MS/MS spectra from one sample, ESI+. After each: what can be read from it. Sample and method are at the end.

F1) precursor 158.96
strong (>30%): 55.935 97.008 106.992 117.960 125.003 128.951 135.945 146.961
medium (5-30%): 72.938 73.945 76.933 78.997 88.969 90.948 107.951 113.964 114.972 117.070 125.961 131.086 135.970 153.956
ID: Reads as inorganic or metal-containing ion. Observed at 3.8 min.

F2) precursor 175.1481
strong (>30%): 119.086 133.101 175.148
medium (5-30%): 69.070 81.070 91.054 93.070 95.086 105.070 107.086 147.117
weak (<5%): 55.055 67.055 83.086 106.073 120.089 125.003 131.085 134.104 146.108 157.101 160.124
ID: Low-mass fragments fit 131.085 C10H11+, 119.086 C9H11+, 107.086 C8H11+, 105.070 C8H9+, 95.086 C7H11+, 93.070 C7H9+, 91.054 C7H7+, 81.070 C6H9+, 69.070 C5H9+. Observed at 3.8 min.

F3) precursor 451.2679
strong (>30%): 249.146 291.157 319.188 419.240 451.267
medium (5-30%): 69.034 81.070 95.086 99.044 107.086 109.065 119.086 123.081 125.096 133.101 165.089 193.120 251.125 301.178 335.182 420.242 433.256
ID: Low-mass fragments fit 125.096 C8H13O+, 123.081 C8H11O+, 119.086 C9H11+, 109.065 C7H9O+, 107.086 C8H11+, 99.044 C5H7O2+, 95.086 C7H11+, 81.070 C6H9+, 69.034 C4H5O+. Observed at 3.8 min.

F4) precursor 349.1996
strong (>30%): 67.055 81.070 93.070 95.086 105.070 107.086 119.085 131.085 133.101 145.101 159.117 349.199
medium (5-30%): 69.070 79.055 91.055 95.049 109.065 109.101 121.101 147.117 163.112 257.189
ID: Low-mass fragments fit 163.112 C11H15O+, 131.085 C10H11+, 119.085 C9H11+, 109.101 C8H13+, 109.065 C7H9O+, 107.086 C8H11+, 105.070 C8H9+, 95.086 C7H11+, 95.049 C6H7O+, 93.070 C7H9+, 91.055 C7H7+, 81.070 C6H9+, 79.055 C6H7+, 69.070 C5H9+, 67.055 C5H7+. Observed at 3.8 min.

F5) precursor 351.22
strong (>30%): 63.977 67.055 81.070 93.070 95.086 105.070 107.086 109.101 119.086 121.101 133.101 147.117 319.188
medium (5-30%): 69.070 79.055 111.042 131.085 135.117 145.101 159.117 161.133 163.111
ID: Low-mass fragments fit 161.133 C12H17+, 131.085 C10H11+, 119.086 C9H11+, 109.101 C8H13+, 107.086 C8H11+, 105.070 C8H9+, 95.086 C7H11+, 93.070 C7H9+, 81.070 C6H9+, 79.055 C6H7+, 69.070 C5H9+, 67.055 C5H7+. Observed at 3.8 min.

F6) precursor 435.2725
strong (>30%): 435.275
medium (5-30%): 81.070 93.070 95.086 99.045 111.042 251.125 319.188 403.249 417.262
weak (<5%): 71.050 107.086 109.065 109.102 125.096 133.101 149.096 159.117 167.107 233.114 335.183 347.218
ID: Low-mass fragments fit 149.096 C10H13O+, 125.096 C8H13O+, 109.102 C8H13+, 109.065 C7H9O+, 107.086 C8H11+, 99.045 C5H7O2+, 95.086 C7H11+, 93.070 C7H9+, 81.070 C6H9+, 71.050 C4H7O+. Observed at 3.8 min.

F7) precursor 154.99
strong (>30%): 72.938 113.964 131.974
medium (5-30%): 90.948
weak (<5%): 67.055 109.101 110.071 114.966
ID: Reads as inorganic or metal-containing ion. Observed at 3.8 min.

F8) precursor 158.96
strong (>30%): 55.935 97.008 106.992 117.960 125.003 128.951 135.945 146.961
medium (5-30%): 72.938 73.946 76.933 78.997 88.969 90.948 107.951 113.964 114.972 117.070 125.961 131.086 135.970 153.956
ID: Reads as inorganic or metal-containing ion. Observed at 3.8 min.

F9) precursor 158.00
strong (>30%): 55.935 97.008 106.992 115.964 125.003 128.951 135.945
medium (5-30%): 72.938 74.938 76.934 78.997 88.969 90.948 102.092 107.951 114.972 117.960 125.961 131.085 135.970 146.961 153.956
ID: Reads as inorganic or metal-containing ion. Observed at 3.9 min.

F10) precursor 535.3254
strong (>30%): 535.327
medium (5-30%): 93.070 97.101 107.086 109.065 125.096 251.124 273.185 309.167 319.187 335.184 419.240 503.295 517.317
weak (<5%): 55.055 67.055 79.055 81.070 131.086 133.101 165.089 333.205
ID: Low-mass fragments fit 131.086 C10H11+, 125.096 C8H13O+, 109.065 C7H9O+, 107.086 C8H11+, 97.101 C7H13+, 93.070 C7H9+, 81.070 C6H9+, 79.055 C6H7+, 67.055 C5H7+. Observed at 3.9 min.

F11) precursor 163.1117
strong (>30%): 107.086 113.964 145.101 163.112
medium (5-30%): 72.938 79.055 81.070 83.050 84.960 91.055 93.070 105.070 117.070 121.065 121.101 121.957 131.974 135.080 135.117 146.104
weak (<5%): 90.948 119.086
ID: Low-mass fragments fit 135.080 C9H11O+, 121.065 C8H9O+, 119.086 C9H11+, 117.070 C9H9+, 107.086 C8H11+, 105.070 C8H9+, 93.070 C7H9+, 91.055 C7H7+, 83.050 C5H7O+, 81.070 C6H9+, 79.055 C6H7+. Observed at 3.9 min.

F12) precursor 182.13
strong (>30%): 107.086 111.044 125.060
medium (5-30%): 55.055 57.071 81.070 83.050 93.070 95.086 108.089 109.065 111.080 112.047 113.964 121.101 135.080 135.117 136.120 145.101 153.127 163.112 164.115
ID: Low-mass fragments fit 153.127 C10H17O+, 135.080 C9H11O+, 125.060 C7H9O2+, 111.080 C7H11O+, 111.044 C6H7O2+, 109.065 C7H9O+, 107.086 C8H11+, 95.086 C7H11+, 93.070 C7H9+, 83.050 C5H7O+, 81.070 C6H9+. Observed at 3.9 min.

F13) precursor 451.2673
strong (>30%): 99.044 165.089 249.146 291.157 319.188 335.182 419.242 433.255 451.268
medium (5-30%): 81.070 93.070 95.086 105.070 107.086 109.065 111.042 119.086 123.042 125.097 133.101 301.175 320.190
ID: Low-mass fragments fit 125.097 C8H13O+, 119.086 C9H11+, 109.065 C7H9O+, 107.086 C8H11+, 105.070 C8H9+, 99.044 C5H7O2+, 95.086 C7H11+, 93.070 C7H9+, 81.070 C6H9+. Observed at 3.9 min.

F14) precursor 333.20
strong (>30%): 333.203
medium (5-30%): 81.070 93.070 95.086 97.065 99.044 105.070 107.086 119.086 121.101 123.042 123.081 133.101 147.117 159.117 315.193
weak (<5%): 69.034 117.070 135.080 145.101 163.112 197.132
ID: Low-mass fragments fit 163.112 C11H15O+, 123.081 C8H11O+, 119.086 C9H11+, 117.070 C9H9+, 107.086 C8H11+, 105.070 C8H9+, 99.044 C5H7O2+, 97.065 C6H9O+, 95.086 C7H11+, 93.070 C7H9+, 81.070 C6H9+, 69.034 C4H5O+. Observed at 3.9 min.

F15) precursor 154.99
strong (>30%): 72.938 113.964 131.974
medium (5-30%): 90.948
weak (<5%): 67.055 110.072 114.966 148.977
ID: Reads as inorganic or metal-containing ion. Observed at 3.9 min.

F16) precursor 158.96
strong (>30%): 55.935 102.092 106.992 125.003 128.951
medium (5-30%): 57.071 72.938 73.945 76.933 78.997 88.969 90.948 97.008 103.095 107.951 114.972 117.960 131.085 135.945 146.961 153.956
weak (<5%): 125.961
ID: Reads as inorganic or metal-containing ion. Observed at 3.9 min.

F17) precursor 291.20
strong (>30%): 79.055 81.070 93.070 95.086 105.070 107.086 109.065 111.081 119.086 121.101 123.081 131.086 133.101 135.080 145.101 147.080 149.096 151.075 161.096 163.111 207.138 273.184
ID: Low-mass fragments fit 81.070 C6H9+, 79.055 C6H7+. Observed at 3.9 min.

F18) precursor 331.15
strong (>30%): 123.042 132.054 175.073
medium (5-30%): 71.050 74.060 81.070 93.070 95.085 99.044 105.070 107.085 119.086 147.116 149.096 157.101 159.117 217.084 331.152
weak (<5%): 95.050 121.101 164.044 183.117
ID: Low-mass fragments fit 157.101 C12H13+, 149.096 C10H13O+, 119.086 C9H11+, 107.085 C8H11+, 99.044 C5H7O2+, 95.085 C7H11+, 93.070 C7H9+, 81.070 C6H9+, 74.060 C3H8NO+, 71.050 C4H7O+. Observed at 3.9 min.

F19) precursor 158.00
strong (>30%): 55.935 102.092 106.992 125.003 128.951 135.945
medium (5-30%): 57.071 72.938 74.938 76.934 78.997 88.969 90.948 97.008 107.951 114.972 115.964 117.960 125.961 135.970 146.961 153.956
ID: Reads as inorganic or metal-containing ion. Observed at 3.9 min.

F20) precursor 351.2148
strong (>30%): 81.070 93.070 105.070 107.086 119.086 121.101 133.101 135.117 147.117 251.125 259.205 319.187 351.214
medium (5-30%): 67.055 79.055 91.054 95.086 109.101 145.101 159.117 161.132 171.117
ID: Low-mass fragments fit 161.132 C12H17+, 119.086 C9H11+, 109.101 C8H13+, 107.086 C8H11+, 105.070 C8H9+, 95.086 C7H11+, 93.070 C7H9+, 91.054 C7H7+, 81.070 C6H9+, 79.055 C6H7+, 67.055 C5H7+. Observed at 3.9 min.

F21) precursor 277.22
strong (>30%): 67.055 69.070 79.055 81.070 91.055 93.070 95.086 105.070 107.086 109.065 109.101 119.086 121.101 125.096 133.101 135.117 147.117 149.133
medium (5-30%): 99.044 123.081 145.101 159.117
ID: Low-mass fragments fit 69.070 C5H9+. Observed at 3.9 min.

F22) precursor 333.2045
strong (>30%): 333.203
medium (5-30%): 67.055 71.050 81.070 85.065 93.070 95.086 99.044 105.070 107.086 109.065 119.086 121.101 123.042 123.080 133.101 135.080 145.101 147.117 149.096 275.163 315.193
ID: Low-mass fragments fit 149.096 C10H13O+, 123.080 C8H11O+, 109.065 C7H9O+, 107.086 C8H11+, 105.070 C8H9+, 99.044 C5H7O2+, 95.086 C7H11+, 93.070 C7H9+, 85.065 C5H9O+, 81.070 C6H9+. Observed at 4.0 min.

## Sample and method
Species: Euphorbiaceae
MS platform: Q-Exactive Plus
Preparation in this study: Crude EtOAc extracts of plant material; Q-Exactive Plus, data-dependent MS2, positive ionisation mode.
Material: plant crude extract
Setting: New Caledonia
Method: Q-Exactive Plus, ddMS2, positive mode
Extract: ethyl acetate
Study: New Caledonian Euphorbiaceae part1
